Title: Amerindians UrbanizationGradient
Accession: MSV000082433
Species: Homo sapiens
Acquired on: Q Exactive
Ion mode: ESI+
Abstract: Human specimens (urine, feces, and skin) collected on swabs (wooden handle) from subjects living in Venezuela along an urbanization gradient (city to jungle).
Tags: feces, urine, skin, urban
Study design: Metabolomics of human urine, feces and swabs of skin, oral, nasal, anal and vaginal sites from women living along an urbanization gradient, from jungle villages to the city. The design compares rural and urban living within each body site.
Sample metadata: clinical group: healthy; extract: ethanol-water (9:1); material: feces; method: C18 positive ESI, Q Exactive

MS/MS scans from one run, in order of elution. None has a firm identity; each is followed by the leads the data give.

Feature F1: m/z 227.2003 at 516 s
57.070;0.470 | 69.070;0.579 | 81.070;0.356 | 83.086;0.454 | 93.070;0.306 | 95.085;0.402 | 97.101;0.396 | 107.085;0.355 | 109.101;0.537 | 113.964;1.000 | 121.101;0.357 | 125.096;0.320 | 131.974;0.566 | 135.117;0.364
C14H27O2+; most likely C14H26O2 as [M+H]+. No structure assigned.
Peak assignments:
125.096 C8H13O+
109.101 C8H13+
107.085 C8H11+
97.101 C7H13+
95.085 C7H11+
93.070 C7H9+
83.086 C6H11+
81.070 C6H9+
69.070 C5H9+
57.070 C4H9+

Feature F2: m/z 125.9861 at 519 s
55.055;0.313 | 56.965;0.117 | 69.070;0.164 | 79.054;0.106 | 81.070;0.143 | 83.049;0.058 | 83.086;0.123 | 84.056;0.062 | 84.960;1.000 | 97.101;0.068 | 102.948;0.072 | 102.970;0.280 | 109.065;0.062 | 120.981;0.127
Reads as inorganic or metal-containing ion. A better scan would help confirm this.

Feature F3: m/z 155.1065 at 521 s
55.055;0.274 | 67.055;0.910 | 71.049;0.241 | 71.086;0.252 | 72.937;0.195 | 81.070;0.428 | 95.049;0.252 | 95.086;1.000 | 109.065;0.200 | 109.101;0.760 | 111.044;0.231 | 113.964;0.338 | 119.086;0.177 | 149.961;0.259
C9H15O2+; most likely C9H14O2 as [M+H]+. No structure assigned.
Peak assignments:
119.086 C9H11+ loss of 2 H2O
111.044 C6H7O2+ loss of C3H8
109.101 C8H13+ loss of CH2O2
109.065 C7H9O+ loss of C2H6O
95.086 C7H11+ loss of C2H4O2
95.049 C6H7O+ loss of C3H8O
81.070 C6H9+ loss of C3H6O2
71.086 C5H11+ loss of C4H4O2
71.049 C4H7O+ loss of C5H8O
67.055 C5H7+ loss of C4H8O2
55.055 C4H7+

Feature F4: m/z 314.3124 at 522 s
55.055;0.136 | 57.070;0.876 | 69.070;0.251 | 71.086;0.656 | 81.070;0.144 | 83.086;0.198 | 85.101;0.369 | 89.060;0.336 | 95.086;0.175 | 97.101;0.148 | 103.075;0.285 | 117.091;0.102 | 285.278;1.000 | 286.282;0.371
Ion formula probably C20H41O2+. What was isolated is the M+1 isotope of that ion.

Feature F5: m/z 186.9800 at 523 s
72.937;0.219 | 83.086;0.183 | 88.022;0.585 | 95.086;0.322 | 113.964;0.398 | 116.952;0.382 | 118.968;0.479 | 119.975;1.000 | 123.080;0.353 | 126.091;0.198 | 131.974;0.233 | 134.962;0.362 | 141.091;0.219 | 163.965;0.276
Reads as inorganic or metal-containing ion.

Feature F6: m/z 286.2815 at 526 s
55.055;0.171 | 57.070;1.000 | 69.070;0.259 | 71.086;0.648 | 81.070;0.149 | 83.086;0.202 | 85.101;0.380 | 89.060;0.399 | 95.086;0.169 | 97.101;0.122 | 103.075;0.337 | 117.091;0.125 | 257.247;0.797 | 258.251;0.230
Ion formula probably C18H37O2+. What was isolated is the M+1 isotope of that ion.

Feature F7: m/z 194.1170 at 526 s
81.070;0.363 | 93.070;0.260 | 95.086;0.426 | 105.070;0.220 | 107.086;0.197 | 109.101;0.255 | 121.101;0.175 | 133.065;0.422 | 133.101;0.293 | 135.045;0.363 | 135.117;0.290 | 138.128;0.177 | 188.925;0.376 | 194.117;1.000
C11H16NO2+; most likely C11H15NO2 as [M+H]+. No structure assigned. A better scan would help confirm this.
Peak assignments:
194.117 precursor
138.128 C9H16N+ loss of C2O2
135.045 C8H7O2+ loss of C3H9N
133.065 C9H9O+ loss of C2H7NO
109.101 C8H13+ loss of C3H3NO2
107.086 C8H11+ loss of C3H5NO2
105.070 C8H9+ loss of C3H7NO2
95.086 C7H11+ loss of C4H5NO2
93.070 C7H9+
81.070 C6H9+
Candidates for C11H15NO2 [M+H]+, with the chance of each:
3,4-Methylenedioxy-N-methylamphetamine (MDMA), CNC(C)Cc1ccc2c(c1)OCO2: 14%
something else: 86%

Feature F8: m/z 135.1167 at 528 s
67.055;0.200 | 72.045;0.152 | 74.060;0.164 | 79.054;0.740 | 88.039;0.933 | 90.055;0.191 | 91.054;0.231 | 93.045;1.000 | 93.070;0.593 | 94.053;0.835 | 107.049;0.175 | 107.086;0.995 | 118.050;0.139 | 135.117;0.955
Composition C10H15+; not identified further.

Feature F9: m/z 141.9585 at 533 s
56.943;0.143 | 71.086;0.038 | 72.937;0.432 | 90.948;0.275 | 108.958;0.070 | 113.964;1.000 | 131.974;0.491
Reads as inorganic or metal-containing ion.

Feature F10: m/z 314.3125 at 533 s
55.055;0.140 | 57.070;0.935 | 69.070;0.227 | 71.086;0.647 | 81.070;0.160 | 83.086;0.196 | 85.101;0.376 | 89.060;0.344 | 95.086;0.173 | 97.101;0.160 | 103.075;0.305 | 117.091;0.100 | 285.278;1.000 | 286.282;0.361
Ion formula probably C20H41O2+. What was isolated is the M+1 isotope of that ion.

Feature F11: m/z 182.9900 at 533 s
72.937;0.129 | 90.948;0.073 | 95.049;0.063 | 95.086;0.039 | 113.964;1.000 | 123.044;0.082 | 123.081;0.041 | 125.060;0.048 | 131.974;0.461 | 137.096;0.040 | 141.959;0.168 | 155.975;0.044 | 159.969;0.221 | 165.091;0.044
Reads as inorganic or metal-containing ion. A better scan would help confirm this.

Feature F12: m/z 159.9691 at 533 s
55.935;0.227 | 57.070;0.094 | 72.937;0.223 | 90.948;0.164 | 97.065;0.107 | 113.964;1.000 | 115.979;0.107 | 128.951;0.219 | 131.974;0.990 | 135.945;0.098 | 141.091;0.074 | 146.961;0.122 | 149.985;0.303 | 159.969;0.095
Reads as inorganic or metal-containing ion.

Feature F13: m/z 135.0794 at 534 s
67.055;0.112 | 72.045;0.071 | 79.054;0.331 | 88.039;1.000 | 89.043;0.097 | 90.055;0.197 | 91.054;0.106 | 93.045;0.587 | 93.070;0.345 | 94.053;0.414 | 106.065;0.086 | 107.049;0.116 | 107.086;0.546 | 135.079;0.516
Ion formula probably C9H11O+. May be an in-source fragment.

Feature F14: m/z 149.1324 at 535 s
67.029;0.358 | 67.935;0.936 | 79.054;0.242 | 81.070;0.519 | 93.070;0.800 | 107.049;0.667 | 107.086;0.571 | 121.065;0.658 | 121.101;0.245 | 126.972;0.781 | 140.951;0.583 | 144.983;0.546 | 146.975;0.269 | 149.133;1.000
Composition C11H17+; not identified further.

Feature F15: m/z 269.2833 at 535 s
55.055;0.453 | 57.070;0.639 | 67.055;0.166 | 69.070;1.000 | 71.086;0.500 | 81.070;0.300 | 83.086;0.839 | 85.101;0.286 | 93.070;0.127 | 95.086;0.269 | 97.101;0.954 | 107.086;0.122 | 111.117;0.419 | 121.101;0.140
A weak lead: FOH 18:1, C18H36O, [M+H]+.
Peak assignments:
111.117 C8H15+
97.101 C7H13+
95.086 C7H11+
85.101 C6H13+
83.086 C6H11+
81.070 C6H9+
71.086 C5H11+
69.070 C5H9+
67.055 C5H7+
57.070 C4H9+
55.055 C4H7+

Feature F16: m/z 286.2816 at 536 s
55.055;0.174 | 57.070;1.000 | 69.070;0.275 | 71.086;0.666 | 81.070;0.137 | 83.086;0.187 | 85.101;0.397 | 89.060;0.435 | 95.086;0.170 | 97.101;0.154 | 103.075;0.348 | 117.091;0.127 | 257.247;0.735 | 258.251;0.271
Low-mass fragments fit 85.101 C6H13+, 83.086 C6H11+, 81.070 C6H9+, 71.086 C5H11+, 69.070 C5H9+, 57.070 C4H9+, 55.055 C4H7+.

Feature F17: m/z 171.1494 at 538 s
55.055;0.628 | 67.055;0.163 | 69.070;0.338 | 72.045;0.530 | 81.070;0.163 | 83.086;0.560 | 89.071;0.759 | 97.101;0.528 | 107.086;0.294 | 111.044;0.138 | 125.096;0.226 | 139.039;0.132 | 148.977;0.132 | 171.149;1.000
C9H19N2O+; most likely C9H18N2O as [M+H]+. No structure assigned.
Peak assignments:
171.149 precursor
125.096 C8H13O+ loss of CH6N2
107.086 C8H11+ loss of CH8N2O
97.101 C7H13+ loss of C2H6N2O
89.071 C3H9N2O+ loss of C6H10
83.086 C6H11+ loss of C3H8N2O
81.070 C6H9+ loss of C3H10N2O
72.045 C3H6NO+ loss of C6H13N
69.070 C5H9+
67.055 C5H7+
55.055 C4H7+

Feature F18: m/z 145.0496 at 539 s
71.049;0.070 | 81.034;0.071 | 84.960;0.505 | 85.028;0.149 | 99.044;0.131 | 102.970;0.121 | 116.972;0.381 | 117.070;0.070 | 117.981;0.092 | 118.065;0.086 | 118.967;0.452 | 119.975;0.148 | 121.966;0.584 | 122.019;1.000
Composition C6H9O4+; not identified further. Some main peaks are unassigned, so the spectrum may be mixed.

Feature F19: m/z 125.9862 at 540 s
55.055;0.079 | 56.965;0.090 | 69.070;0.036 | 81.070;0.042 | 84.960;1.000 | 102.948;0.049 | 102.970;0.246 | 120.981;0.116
Reads as calcium adduct ion (CaC3H4NO2+).
